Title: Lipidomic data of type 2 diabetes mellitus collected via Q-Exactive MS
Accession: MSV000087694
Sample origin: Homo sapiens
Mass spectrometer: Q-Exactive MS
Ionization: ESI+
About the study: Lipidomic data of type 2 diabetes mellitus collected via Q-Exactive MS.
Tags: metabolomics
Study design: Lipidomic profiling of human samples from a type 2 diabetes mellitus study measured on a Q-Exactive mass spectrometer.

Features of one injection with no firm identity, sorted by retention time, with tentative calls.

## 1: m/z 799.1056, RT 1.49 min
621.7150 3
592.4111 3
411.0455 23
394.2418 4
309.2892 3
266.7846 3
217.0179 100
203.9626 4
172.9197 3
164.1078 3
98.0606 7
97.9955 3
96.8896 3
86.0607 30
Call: Small ions: 98.0606 C5H8NO+, 86.0607 C4H8NO+. No formula scored well. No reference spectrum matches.

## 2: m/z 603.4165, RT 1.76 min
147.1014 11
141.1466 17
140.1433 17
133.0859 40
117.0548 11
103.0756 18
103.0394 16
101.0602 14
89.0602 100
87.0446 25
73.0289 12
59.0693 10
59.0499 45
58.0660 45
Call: Small ions: 133.0859 C6H13O3+, 117.0548 C5H9O3+, 103.0756 C5H11O2+, 103.0394 C4H7O3+, 101.0602 C5H9O2+, 89.0602 C4H9O2+, 87.0446 C4H7O2+, 73.0289 C3H5O2+. No formula scored well. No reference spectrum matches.

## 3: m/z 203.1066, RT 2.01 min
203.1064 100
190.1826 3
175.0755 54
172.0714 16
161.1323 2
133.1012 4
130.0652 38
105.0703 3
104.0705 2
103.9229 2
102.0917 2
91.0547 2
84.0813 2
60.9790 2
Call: Ion formula probably C13H15O2+. (p = 0.61).
Chance of each structure for C13H14O2 [M+H]+: ethyl 4-but-3-ynylbenzoate, C#CCCc1ccc(C(=O)OCC)cc1: 0.13 | 3,4-dimethoxytricyclo[6.2.1.02,7]undeca-2(7),3,5,9-tetraene, COc1ccc2c(c1OC)C1C=CC2C1: 0.12 | 6-(1-ethoxyethenyl)-2,3-dihydroinden-1-one, C=C(OCC)c1ccc2c(c1)C(=O)CC2: 0.03 | none of these: 0.72
Peaks: 203.1064: precursor | 175.0755: C11H11O2+ loss of C2H4 | 133.1012: C10H13+ loss of C3H2O2 | 105.0703: C8H9+ loss of C5H6O2 | 91.0547: C7H7+ loss of C6H8O2
